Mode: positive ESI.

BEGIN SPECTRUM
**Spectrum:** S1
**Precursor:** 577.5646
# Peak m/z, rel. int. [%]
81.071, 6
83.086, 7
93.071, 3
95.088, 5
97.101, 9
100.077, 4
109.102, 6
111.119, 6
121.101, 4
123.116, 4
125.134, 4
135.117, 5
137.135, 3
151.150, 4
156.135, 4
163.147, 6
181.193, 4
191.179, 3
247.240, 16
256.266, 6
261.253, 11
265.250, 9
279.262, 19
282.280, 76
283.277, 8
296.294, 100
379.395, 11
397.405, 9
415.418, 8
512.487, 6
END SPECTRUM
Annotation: Tentative composition C37H73N2O2+. Estimated probability 0.54. RT = 9.0 min

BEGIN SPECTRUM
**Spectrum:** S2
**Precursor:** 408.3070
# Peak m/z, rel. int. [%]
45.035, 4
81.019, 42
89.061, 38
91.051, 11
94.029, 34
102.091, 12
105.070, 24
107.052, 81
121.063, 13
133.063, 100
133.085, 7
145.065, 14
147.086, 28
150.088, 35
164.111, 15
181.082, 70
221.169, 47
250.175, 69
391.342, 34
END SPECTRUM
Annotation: C22H43NNaO4+; most likely C22H43NO4 as [M+Na]+. No structure assigned. Another ion of the same compound would help confirm this. Estimated probability 0.72. RT = 8.9 min

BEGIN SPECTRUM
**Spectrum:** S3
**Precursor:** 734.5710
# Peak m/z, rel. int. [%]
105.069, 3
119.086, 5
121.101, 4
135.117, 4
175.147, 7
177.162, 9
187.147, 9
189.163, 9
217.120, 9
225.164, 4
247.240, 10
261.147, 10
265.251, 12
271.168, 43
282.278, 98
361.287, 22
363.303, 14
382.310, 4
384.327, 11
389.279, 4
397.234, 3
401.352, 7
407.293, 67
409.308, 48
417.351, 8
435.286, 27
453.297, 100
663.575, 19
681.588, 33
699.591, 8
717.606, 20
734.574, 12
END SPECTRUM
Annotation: Candidate ion formulas, none certain: C47H76NO5+, score 0.13. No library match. RT = 8.8 min

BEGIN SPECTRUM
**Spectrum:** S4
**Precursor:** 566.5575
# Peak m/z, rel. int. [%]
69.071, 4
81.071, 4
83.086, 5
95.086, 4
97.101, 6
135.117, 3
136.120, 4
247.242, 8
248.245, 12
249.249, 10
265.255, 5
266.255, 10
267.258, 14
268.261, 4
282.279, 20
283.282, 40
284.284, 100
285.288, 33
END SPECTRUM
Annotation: Low-mass fragments fit 97.101 C7H13+, 83.086 C6H11+. No confident formula. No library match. RT = 8.8 min

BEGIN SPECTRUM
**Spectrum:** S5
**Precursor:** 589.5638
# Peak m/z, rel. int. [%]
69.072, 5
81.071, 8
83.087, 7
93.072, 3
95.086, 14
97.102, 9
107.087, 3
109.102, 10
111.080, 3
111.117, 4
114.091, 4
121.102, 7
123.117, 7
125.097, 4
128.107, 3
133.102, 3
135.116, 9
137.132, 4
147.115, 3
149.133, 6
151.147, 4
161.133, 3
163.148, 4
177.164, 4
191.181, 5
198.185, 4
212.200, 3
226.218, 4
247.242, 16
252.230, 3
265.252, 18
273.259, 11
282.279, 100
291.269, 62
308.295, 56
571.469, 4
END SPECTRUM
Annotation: C38H73N2O2+; most likely C38H72N2O2 as [M+H]+. No structure assigned. Estimated probability 0.71. RT = 9.0 min

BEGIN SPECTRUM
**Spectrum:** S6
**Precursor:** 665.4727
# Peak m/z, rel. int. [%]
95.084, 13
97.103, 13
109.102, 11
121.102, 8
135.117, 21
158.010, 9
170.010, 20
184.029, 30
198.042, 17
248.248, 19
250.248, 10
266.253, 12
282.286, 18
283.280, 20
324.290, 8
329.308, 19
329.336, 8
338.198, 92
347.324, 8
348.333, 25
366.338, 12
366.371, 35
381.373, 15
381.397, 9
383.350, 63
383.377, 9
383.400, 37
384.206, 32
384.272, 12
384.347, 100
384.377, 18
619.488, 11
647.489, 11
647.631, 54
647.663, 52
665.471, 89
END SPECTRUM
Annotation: Low-mass fragments fit 135.117 C10H15+, 121.102 C9H13+, 109.102 C8H13+. No confident formula. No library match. RT = 8.9 min

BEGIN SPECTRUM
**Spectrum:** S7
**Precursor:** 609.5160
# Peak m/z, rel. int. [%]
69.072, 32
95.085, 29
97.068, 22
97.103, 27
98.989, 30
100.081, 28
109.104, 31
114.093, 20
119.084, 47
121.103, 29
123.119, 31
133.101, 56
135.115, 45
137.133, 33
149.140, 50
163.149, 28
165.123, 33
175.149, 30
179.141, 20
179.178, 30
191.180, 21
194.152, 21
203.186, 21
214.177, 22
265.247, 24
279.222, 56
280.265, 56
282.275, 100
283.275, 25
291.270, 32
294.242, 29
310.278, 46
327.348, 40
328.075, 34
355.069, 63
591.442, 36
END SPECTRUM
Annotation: Low-mass fragments fit 163.149 C12H19+, 149.140 C5H17N4O+, 137.133 C10H17+. No confident formula. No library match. RT = 9.0 min

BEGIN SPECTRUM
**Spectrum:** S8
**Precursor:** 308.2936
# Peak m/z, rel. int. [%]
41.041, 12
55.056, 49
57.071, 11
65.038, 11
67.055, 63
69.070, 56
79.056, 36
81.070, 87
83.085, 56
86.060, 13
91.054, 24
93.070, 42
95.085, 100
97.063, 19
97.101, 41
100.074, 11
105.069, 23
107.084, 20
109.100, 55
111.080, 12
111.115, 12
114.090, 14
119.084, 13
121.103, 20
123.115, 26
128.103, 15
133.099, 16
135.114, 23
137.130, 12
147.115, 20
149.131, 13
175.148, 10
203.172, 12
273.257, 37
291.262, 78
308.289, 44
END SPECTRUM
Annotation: Precursor loses H2O + NH3 to 273.257. C20H38NO+; most likely C20H37NO as [M+H]+. No structure assigned. Estimated probability 0.75. RT = 9.0 min

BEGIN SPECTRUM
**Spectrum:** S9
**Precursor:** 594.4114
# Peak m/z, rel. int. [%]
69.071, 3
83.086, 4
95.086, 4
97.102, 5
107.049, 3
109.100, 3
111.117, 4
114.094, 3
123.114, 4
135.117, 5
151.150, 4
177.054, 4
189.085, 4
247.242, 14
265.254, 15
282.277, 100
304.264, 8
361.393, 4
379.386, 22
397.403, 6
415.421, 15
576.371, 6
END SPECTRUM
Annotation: Candidate ion formulas, none certain: C32H56N3O7+, score 0.13. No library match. RT = 8.9 min

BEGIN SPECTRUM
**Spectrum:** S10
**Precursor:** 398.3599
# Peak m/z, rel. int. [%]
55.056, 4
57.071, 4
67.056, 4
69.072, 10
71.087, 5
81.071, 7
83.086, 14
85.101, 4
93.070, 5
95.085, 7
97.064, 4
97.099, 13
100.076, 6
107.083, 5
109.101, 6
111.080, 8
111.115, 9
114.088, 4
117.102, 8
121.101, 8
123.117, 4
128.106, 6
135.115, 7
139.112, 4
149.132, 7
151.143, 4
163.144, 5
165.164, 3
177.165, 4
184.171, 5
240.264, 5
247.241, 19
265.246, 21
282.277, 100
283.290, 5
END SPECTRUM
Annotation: Low-mass fragments fit 83.086 C6H11+, 81.071 C6H9+. Candidate ion formulas, none certain: C24H48NO3+, score 0.69. Top candidate: [M+H]+ of C24H47NO3. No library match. RT = 8.9 min

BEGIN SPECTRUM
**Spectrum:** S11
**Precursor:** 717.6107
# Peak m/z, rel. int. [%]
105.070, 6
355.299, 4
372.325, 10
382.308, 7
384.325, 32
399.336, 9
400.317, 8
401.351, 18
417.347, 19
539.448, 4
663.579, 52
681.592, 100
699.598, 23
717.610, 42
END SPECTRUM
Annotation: Precursor loses H2O to 699.598, 2 H2O to 681.592, 3 H2O to 663.579. Peaks explained: 681.592 C44H77N2O3+, 663.579 C44H75N2O2+. C44H81N2O5+; most likely C44H80N2O5 as [M+H]+. No structure assigned. Estimated probability 0.73. RT = 8.9 min

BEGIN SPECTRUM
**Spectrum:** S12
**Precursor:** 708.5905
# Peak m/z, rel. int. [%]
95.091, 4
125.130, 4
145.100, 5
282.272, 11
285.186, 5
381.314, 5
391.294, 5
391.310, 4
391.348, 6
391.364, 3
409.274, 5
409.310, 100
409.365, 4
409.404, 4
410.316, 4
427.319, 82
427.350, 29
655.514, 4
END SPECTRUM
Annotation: Tentative composition C46H78NO4+. Estimated probability 0.55. RT = 8.9 min

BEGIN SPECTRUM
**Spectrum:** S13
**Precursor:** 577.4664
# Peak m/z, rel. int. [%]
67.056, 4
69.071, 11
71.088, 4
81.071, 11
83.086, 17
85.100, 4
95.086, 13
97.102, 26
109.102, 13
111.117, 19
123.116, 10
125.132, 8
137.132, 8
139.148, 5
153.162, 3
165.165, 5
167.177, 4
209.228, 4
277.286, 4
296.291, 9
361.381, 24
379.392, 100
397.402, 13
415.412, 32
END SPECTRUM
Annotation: Precursor loses C6H10O5 to 415.412, C6H12O6 to 397.402. Likely CC(O)CCCCCCCCCCCCCCCCCCCCCC(O)CCOC1OC(CO)C(O)C(O)C1O or a close isomer (C32H64O8, [M+H]+). Likely class: Fatty Acyls. Estimated probability 0.89. RT = 8.9 min.
Candidates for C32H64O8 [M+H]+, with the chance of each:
  CC(O)CCCCCCCCCCCCCCCCCCCCCC(O)CCOC1OC(CO)C(O)C(O)C1O (42%)
  other (58%)

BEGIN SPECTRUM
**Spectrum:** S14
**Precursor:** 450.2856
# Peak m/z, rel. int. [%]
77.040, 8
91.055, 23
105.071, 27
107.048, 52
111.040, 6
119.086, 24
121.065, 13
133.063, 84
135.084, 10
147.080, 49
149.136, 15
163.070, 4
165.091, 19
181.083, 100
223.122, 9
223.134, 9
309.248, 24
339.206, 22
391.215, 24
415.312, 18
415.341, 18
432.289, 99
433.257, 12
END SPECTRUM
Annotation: Precursor loses NH3 to 433.257, C3H9N to 391.215. Low-mass fragments fit 119.086 C9H11+, 91.055 C7H7+, 77.040 C6H5+. Possible markers: 91.055 (benzyl or tropylium). No confident formula. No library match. RT = 9.0 min

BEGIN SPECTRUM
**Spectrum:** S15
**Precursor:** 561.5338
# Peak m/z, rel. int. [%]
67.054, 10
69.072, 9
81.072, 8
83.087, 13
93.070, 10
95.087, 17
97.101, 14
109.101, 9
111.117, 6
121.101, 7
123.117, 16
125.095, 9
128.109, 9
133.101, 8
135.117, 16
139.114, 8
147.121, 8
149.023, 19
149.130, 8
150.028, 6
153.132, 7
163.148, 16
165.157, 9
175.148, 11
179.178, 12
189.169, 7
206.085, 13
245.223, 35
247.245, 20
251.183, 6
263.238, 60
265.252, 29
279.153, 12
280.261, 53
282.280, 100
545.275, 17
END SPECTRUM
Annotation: Low-mass fragments fit 135.117 C10H15+, 123.117 C9H15+, 97.101 C7H13+. Candidate ion formulas, none certain: C36H69N2O2+, score 0.38. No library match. RT = 8.8 min

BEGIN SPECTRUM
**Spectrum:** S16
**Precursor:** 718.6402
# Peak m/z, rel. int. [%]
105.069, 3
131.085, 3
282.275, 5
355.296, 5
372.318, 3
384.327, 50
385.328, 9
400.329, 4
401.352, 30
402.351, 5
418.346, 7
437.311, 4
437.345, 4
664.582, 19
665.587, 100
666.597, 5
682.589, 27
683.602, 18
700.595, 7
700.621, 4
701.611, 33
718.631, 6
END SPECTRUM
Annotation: Precursor loses NH3 to 701.611, H2O + NH3 to 683.602. Tentative composition C44H84N3O4+. RT = 8.9 min

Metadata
Source given for the study: unidentified soil organisms
Acquired on: TripleTOF 5600
Material: soil
Method: positive mode, TripleTOF 5600
Dataset: Nitrogen deposition soil samples
